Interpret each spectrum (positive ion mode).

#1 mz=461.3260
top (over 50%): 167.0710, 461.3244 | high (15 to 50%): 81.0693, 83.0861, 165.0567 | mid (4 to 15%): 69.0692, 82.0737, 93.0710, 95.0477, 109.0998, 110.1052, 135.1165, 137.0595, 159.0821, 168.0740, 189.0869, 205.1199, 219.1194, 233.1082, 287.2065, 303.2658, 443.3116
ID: Composition C28H45O5+; not identified further. A better scan would help confirm this. Observed at 1230 s.

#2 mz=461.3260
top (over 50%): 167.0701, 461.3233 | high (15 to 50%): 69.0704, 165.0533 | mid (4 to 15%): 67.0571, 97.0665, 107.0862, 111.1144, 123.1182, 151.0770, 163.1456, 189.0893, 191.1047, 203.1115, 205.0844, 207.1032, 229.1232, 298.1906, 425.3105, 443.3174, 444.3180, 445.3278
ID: Composition C28H45O5+; not identified further. A better scan would help confirm this. Observed at 1231 s.
Annotated peaks: m/z 69.0704 C5H9+; m/z 107.0862 C8H11+; m/z 165.0533 C9H9O3+; m/z 167.0701 C9H11O3+; m/z 205.0844 C12H13O3+; m/z 461.3233 precursor

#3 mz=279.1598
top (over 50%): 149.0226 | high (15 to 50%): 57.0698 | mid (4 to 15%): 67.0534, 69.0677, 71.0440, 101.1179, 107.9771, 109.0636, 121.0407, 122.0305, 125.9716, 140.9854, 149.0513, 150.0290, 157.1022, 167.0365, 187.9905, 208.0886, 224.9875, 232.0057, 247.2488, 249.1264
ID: By mass alone: 67.0534 C5H7+, 57.0698 C4H9+. Observed at 1233 s.

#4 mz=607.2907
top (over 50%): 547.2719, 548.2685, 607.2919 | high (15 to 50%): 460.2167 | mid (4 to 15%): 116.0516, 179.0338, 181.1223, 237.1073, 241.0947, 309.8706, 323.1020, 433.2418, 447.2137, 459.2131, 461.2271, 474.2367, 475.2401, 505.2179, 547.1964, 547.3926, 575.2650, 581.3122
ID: Ion C36H39N4O5+, likely [M+H]+ of C36H38N4O5; structure open. Class: Tetrapyrroles and derivatives. A better scan would help confirm this. Observed at 1246 s.
Structure candidates for C36H38N4O5 [M+H]+, most likely first: 0.08 C=CC1=C(C)C2=NC1=CC1=C(O)C(C)(C=C)C(=CC3=NC(=CC4=NC(=C2)C(C)=C4CCC(=O)OC)C(CCC(=O)OC)=C3C)N1; 0.03 CCC1=C(C)C2=NC1=CC1=NC3=C(CC(=O)C3=C1C)C1=NC(=CC3=NC(=C2)C(C(C)OC(C)=O)=C3C)C(C)C1CCC(=O)OC (in silico); 0.89 not listed
Annotated peaks: m/z 179.0338 C9H7O4+; m/z 181.1223 C11H17O2+; m/z 323.1020 C18H15N2O4+; m/z 474.2367 C28H32N3O4+; m/z 547.2719 C34H35N4O3+ loss of C2H4O2; m/z 548.2685 C35H36N2O4+•; m/z 575.2650 C35H35N4O4+ loss of CH4O; m/z 607.2919 precursor

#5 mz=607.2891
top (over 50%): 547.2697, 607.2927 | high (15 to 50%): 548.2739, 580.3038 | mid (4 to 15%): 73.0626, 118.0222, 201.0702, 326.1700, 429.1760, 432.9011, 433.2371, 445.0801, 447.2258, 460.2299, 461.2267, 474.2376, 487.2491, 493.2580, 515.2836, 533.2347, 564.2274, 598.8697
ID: Ion formula probably C36H39N4O5+. Observed at 1246 s.

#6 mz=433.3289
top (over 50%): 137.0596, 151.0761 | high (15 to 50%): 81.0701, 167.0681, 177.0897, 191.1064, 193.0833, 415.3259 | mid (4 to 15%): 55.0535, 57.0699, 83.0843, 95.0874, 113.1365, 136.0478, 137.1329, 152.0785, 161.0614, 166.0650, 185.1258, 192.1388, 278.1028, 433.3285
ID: Ion C27H45O4+, likely [M+H]+ of C27H44O4; structure open. Observed at 1248 s.
Structure candidates for C27H44O4 [M+H]+, most likely first: 0.32 Cc1cc(O)cc2c1OC(C)(CCCC(C)CCCC(C)CCCC(C)C(=O)O)CC2; 0.68 not listed
Annotated peaks: m/z 55.0535 C4H7+; m/z 57.0699 C4H9+; m/z 81.0701 C6H9+; m/z 137.0596 C8H9O2+; m/z 137.1329 C10H17+; m/z 177.0897 C11H13O2+; m/z 191.1064 C12H15O2+; m/z 433.3285 precursor

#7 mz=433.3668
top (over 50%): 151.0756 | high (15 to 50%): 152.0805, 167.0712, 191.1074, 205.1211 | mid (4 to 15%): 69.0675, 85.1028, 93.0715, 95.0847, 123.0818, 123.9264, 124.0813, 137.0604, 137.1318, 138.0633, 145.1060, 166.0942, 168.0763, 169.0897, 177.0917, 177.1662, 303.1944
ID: Ion formula probably C28H49O3+. Observed at 1250 s.
Structure candidates for C28H48O3 [M+H]+, most likely first: 0.14 13'-Hydroxy-gamma-tocopherol, Cc1c(O)cc2c(c1C)OC(C)(CCCC(C)CCCC(C)CCCC(C)CO)CC2; 0.03 COc1cc2c(c(C)c1O)OC(C)(CCCC(C)CCCC(C)CCCC(C)C)CC2; 0.83 not listed
Annotated peaks: m/z 95.0847 C7H11+; m/z 137.0604 C8H9O2+; m/z 137.1318 C10H17+; m/z 151.0756 C9H11O2+; m/z 205.1211 C13H17O2+

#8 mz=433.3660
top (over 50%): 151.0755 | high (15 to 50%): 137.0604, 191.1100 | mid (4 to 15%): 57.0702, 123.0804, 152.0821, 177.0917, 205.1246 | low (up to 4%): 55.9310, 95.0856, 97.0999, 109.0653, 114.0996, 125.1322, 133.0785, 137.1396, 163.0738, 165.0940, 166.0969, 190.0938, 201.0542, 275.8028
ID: Ion formula probably C28H49O3+. A better scan would help confirm this. Observed at 1251 s.
Structure candidates for C28H48O3 [M+H]+, most likely first: 0.10 13'-Hydroxy-gamma-tocopherol, Cc1c(O)cc2c(c1C)OC(C)(CCCC(C)CCCC(C)CCCC(C)CO)CC2; 0.90 not listed
Annotated peaks: m/z 57.0702 C4H9+; m/z 123.0804 C8H11O+; m/z 151.0755 C9H11O2+

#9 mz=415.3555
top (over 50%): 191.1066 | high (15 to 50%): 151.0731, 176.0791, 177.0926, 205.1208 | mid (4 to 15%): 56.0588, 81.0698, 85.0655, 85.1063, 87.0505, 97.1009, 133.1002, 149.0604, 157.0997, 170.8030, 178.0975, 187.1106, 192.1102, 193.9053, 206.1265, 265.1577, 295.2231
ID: Ion C28H47O2+, likely [M+H]+ of C28H46O2; structure open. Observed at 1252 s.
Structure candidates for C28H46O2 [M+H]+, most likely first: 0.10 CC(=CCC1=CC(=O)C(C)=C(C)C1=O)CCCC(C)CCCC(C)CCCC(C)C; 0.04 CCCCC(CC)COc1cc2c(cc1C1(C)CCCC1)OC(C)(C)CC2C(C)C; 0.03 CC(C)=CCCC(C)CCCC(C)CCCC1(C)CCc2cc(O)c(C)c(C)c2O1; 0.83 not listed
Annotated peaks: m/z 81.0698 C6H9+; m/z 85.0655 C5H9O+; m/z 97.1009 C7H13+; m/z 133.1002 C10H13+; m/z 187.1106 C13H15O+; m/z 191.1066 C12H15O2+; m/z 205.1208 C13H17O2+

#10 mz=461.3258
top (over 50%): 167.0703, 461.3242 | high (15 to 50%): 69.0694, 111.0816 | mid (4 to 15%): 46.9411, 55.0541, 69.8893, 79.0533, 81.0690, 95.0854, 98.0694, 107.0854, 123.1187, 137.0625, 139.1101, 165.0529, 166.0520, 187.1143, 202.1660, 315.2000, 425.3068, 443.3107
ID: Ion formula probably C28H45O5+. A better scan would help confirm this. Observed at 1254 s.
Annotated peaks: m/z 55.0541 C4H7+; m/z 69.0694 C5H9+; m/z 79.0533 C6H7+; m/z 81.0690 C6H9+; m/z 95.0854 C7H11+; m/z 107.0854 C8H11+; m/z 167.0703 C9H11O3+; m/z 461.3242 precursor

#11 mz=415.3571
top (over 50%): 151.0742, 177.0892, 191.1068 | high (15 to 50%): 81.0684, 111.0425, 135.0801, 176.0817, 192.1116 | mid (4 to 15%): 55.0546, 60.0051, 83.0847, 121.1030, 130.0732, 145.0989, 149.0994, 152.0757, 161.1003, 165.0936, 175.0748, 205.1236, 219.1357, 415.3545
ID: Ion formula probably C28H47O2+. A better scan would help confirm this. Observed at 1254 s.

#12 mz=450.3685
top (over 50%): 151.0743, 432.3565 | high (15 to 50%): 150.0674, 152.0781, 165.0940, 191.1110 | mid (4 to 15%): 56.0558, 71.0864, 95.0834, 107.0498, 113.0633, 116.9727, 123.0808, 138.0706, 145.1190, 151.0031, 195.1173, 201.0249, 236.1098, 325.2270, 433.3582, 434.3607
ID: Candidate ion formulas, none certain: C26H48N3O3+ (40% of fragment height). By mass alone: 123.0808 C8H11O+, 107.0498 C7H7O+. Observed at 1254 s.

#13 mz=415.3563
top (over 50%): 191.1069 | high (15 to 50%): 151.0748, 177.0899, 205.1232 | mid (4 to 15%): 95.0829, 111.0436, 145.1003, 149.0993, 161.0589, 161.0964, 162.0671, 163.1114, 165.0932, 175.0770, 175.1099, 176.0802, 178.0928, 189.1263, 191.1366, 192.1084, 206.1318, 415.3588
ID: Ion formula probably C28H47O2+. Observed at 1255 s.
Structure candidates for C28H46O2 [M+H]+, most likely first: 0.09 CC(=CCC1=CC(=O)C(C)=C(C)C1=O)CCCC(C)CCCC(C)CCCC(C)C; 0.08 CC(C)=CCCC(C)CCCC(C)CCCC1(C)CCc2cc(O)c(C)c(C)c2O1; 0.83 not listed
Annotated peaks: m/z 111.0436 C6H7O2+; m/z 145.1003 C11H13+; m/z 151.0748 C9H11O2+; m/z 161.0589 C10H9O2+; m/z 161.0964 C11H13O+; m/z 163.1114 C11H15O+; m/z 177.0899 C11H13O2+; m/z 189.1263 C13H17O+; m/z 191.1069 C12H15O2+; m/z 415.3588 precursor

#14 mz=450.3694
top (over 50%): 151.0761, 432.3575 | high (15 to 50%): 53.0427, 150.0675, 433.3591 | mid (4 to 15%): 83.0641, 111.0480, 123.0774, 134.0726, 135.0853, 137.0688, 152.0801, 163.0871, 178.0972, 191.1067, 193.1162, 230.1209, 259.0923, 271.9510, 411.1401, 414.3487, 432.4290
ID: Candidate ion formulas, none certain: C24H53NO4P+ (51% of fragment height). Observed at 1255 s.

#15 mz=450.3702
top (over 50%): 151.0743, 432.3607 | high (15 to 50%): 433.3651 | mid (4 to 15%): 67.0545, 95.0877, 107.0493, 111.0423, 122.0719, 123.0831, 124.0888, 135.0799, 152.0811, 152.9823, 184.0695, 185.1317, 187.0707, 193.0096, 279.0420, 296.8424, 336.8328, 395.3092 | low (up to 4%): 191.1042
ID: Candidate ion formulas, none certain: C24H53NO4P+ (60% of fragment height). Precursor loses H2O to 432.3607. By mass alone: 152.0811 C7H10N3O+, 67.0545 C5H7+. Observed at 1255 s.

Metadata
Organism or sample type: Nepenthes x ventrata
Acquired on: Bruker Daltonics maXis series
Treatment: untreated (no prey)
Material: leaf blade
Extract: polar (methanol buffer)
Time: 72 h
Method: concentrated injection, positive mode
Study: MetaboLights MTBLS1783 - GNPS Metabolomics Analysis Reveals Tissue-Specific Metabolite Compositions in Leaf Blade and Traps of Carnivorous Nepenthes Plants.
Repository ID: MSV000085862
